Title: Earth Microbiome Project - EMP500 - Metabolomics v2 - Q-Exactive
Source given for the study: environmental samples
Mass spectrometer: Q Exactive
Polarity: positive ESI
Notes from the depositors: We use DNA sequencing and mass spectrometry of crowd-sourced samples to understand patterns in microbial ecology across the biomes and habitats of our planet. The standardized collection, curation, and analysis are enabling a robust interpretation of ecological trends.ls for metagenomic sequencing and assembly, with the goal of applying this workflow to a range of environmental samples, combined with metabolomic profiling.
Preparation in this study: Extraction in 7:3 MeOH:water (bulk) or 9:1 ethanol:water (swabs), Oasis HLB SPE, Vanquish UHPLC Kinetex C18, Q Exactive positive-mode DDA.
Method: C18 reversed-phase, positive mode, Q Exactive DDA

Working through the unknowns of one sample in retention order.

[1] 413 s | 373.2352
above 25% of base peak	135.0802 [C9H11O+]	177.1274 [C12H17O+ (C9H17NaO3 lost)]	373.2337 [C21H34NaO4+ precursor]
5-25%	63.0274	67.0546 [C5H7+]	79.0541 [C6H7+]	81.0701 [C6H9+]	93.0697 [C7H9+]	95.0854 [C7H11+]	97.0647 [C6H9O+]	107.0856 [C8H11+]	109.0646 [C7H9O+]	123.0804 [C8H11O+]	149.0952 [C10H13O+]	161.0956 [C11H13O+]	179.0677 [C8H12NaO3+ (C13H22O lost)]	179.1434 [C12H19O+ (C9H15NaO3 lost)]	191.1420 [C13H19O+ (C8H15NaO3 lost)]	203.1438 [C14H19O+ (C7H15NaO3 lost)]	317.2125
below 5%	52.9512	60.9142	101.0844	121.1007 [C9H13+]	143.0843
Best ion formula, uncertain: C21H34NaO4+. A better scan would help confirm this. (p = 0.74)

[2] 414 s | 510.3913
above 25% of base peak	104.1069 [C5H14NO+]
5-25%	86.0964 [C5H12N+]	124.9996 [C2H6O4P+]	184.0731 [C5H15NO4P+]	510.3916 [C26H57NO6P+ precursor]
below 5%	60.0812	292.2994	338.3047
C26H57NO6P+; most likely C26H56NO6P as [M+H]+. No structure assigned. Likely class: Glycerophospholipids. (p = 0.90)

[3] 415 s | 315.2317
above 25% of base peak	117.0697 [C9H9+ (C12H22O2 lost)]	131.0853 [C10H11+ (C11H20O2 lost)]	159.1164 [C12H15+ (C9H16O2 lost)]	315.2309 [C21H31O2+ precursor]
5-25%	67.0545 [C5H7+]	69.0703 [C5H9+]	79.0544 [C6H7+]	81.0700 [C6H9+]	85.0646 [C5H9O+]	91.0540 [C7H7+]	93.0700 [C7H9+]	95.0855 [C7H11+]	105.0700 [C8H9+]	107.0852 [C8H11+]	119.0853 [C9H11+ (C12H20O2 lost)]	121.1009 [C9H13+ (C12H18O2 lost)]	129.0695 [C10H9+ (C11H22O2 lost)]	133.1010 [C10H13+ (C11H18O2 lost)]	143.0855 [C11H11+ (C10H20O2 lost)]	145.1009 [C11H13+ (C10H18O2 lost)]	147.1170 [C11H15+ (C10H16O2 lost)]	157.1006 [C12H13+ (C9H18O2 lost)]	169.1015 [C13H13+ (C8H18O2 lost)]	171.1164 [C13H15+ (C8H16O2 lost)]	173.1320 [C13H17+ (C8H14O2 lost)]	181.1003	183.1172 [C14H15+ (C7H16O2 lost)]	185.1328 [C14H17+ (C7H14O2 lost)]	187.1478 [C14H19+ (C7H12O2 lost)]	195.1166	199.1481 [C15H19+ (C6H12O2 lost)]	209.1323	213.1282 [C15H17O+ (C6H14O lost)]	241.1947 [C18H25+ (C3H6O2 lost)]	265.1950 [C20H25+ (CH6O2 lost)]	283.2050 [C20H27O+ (CH4O lost)]
Tentatively the lipid FA 20:5;O methyl ester (C21H32O3, [M+H-H2O]+). (p = 0.83)

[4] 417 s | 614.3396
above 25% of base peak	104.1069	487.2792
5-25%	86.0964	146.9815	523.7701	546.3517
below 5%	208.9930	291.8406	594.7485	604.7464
Fragments with one fitting formula: 104.1069 C5H14NO+, 86.0964 C5H12N+. Possible markers: 104.1069 (choline). No formula scored well. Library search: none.

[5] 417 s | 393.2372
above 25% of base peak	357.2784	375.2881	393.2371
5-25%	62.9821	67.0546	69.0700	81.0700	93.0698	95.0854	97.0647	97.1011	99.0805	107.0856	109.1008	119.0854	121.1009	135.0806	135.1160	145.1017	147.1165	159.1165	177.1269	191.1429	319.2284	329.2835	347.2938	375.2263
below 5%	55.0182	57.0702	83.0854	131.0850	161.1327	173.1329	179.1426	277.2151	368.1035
Losses from the precursor: H2O to 375.2263. Fragments with one fitting formula: 173.1329 C13H17+, 161.1327 C12H17+, 159.1165 C12H15+, 147.1165 C11H15+, 135.0806 C9H11O+, 131.0850 C10H11+, 121.1009 C9H13+, 119.0854 C9H11+, 109.1008 C8H13+, 107.0856 C8H11+, 99.0805 C6H11O+, 97.1011 C7H13+, 97.0647 C6H9O+, 95.0854 C7H11+, 93.0698 C7H9+, 83.0854 C6H11+, 81.0700 C6H9+, 69.0700 C5H9+, 67.0546 C5H7+, 57.0702 C4H9+, 55.0182 C3H3O+. No formula scored well. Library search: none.

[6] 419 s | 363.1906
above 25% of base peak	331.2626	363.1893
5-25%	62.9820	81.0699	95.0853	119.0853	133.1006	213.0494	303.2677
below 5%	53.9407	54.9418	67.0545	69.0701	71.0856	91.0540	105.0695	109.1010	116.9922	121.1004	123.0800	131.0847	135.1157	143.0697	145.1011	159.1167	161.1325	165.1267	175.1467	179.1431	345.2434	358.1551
Fragments with one fitting formula: 161.1325 C12H17+, 159.1167 C12H15+, 145.1011 C11H13+, 143.0697 C7H11O3+, 123.0800 C8H11O+, 119.0853 C9H11+, 109.1010 C8H13+, 105.0695 C8H9+, 95.0853 C7H11+, 91.0540 C7H7+, 81.0699 C6H9+, 71.0856 C5H11+, 69.0701 C5H9+, 67.0545 C5H7+. No formula scored well. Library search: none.

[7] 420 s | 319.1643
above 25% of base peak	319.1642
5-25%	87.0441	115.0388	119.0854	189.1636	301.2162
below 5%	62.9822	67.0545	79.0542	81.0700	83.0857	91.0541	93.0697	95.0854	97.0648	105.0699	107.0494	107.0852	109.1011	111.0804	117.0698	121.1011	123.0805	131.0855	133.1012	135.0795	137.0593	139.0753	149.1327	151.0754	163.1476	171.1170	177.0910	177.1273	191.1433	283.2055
Fragments with one fitting formula: 171.1170 C13H15+, 163.1476 C12H19+, 151.0754 C9H11O2+, 149.1327 C11H17+, 139.0753 C8H11O2+, 133.1012 C10H13+, 131.0855 C10H11+, 123.0805 C8H11O+, 121.1011 C9H13+, 119.0854 C9H11+, 117.0698 C9H9+, 115.0388 C5H7O3+, 111.0804 C7H11O+, 109.1011 C8H13+, 107.0852 C8H11+, 107.0494 C7H7O+, 105.0699 C8H9+, 97.0648 C6H9O+, 95.0854 C7H11+, 93.0697 C7H9+, 91.0541 C7H7+, 87.0441 C4H7O2+, 83.0857 C6H11+, 81.0700 C6H9+, 79.0542 C6H7+, 67.0545 C5H7+. Possible markers: 91.0541 (benzyl or tropylium). No formula scored well. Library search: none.

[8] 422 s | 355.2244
above 25% of base peak	355.2240 [C21H32NaO3+ precursor]
5-25%	67.0546 [C5H7+]	81.0701 [C6H9+]	91.0542 [C7H7+]	95.0853 [C7H11+]	105.0698 [C8H9+]	117.0698 [C9H9+]	121.1009 [C9H13+]	131.0854 [C10H11+]	143.0853 [C11H11+]	145.1010 [C11H13+]	171.1169 [C13H15+ (C8H17NaO3 lost)]	185.1328 [C14H17+ (C7H15NaO3 lost)]	227.1796 [C17H23+ (C4H9NaO3 lost)]
below 5%	55.0548 [C4H7+]	66.0167	69.0702 [C5H9+]	119.0849 [C9H11+]	174.1237	342.1629
C21H32NaO3+; most likely C21H32O3 as [M+Na]+. No structure assigned. (p = 0.74).
Possible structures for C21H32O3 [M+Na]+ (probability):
- Alfaxalone, CC(=O)C1CCC2C3CCC4CC(O)CCC4(C)C3C(=O)CC12C (14%)
- 17alpha-hydroxypregnenolone, CC(=O)C1(O)CCC2C3CC=C4CC(O)CCC4(C)C3CCC21C (9%)
- 21-Hydroxypregnenolone, CC12CCC(O)CC1=CCC1C2CCC2(C)C(C(=O)CO)CCC12 (4%)
- CC(=O)C1CC(O)C2C3CC=C4CC(O)CCC4(C)C3CCC12C (3%)
- other (70%)

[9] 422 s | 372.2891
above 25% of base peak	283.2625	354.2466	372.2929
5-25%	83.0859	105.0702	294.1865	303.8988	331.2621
Best ion formula, uncertain: C24H38NO2+. A better scan would help confirm this.

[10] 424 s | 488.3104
above 25% of base peak	176.9922 [C3H7NaO5P+]	445.2686 [C21H43NaO6P+ (C2H5N lost)]
5-25%	120.9661	145.9975 [C2H6NNaO3P+]	195.0029 [C3H9NaO6P+]	427.2587 [C21H41NaO5P+ (C2H7NO lost)]	488.3088 [C23H48NNaO6P+ precursor]
below 5%	365.3021
Probably LPE O-18:1, C23H48NO6P, as [M+Na]+. (p = 0.72)

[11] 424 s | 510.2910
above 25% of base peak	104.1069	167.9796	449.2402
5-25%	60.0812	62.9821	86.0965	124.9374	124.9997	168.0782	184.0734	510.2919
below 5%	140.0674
Fragments with one fitting formula: 104.1069 C5H14NO+, 86.0965 C5H12N+, 60.0812 C3H10N+. Possible markers: 104.1069 (choline). No formula scored well. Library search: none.

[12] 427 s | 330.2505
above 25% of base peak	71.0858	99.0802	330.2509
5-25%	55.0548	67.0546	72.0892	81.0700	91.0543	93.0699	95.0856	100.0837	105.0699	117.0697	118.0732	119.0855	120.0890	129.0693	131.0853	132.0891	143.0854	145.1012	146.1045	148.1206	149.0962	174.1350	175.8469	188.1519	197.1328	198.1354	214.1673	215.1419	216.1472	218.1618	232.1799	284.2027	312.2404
Composition C22H33O2+; not identified further. The selected precursor is its M+1 isotope peak. (p = 0.94)

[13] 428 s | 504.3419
above 25% of base peak	104.1069 [C5H14NO+]	445.2684 [C21H43NaO6P+ (C3H9N lost)]
5-25%	86.0965 [C5H12N+]	146.9811 [C2H5NaO4P+]	504.3377 [C24H52NNaO6P+ precursor]
below 5%	63.0897	80.9621	171.1047	309.7757	467.9799
Tentatively the lipid LPC O-16:0 (C24H52NO6P, [M+Na]+). (p = 0.64)

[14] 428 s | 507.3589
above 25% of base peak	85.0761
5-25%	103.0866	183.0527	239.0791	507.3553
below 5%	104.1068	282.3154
Fragments with one fitting formula: 103.0866 C4H11N2O+, 85.0761 C4H9N2+. Formula candidates: C27H52N2NaO3S+, score 0.13. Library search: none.

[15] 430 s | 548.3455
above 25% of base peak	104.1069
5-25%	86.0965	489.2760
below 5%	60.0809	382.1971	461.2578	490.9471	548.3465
Fragments with one fitting formula: 104.1069 C5H14NO+, 86.0965 C5H12N+. Possible markers: 104.1069 (choline), 86.0965 (leucine or isoleucine immonium). No formula scored well. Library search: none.
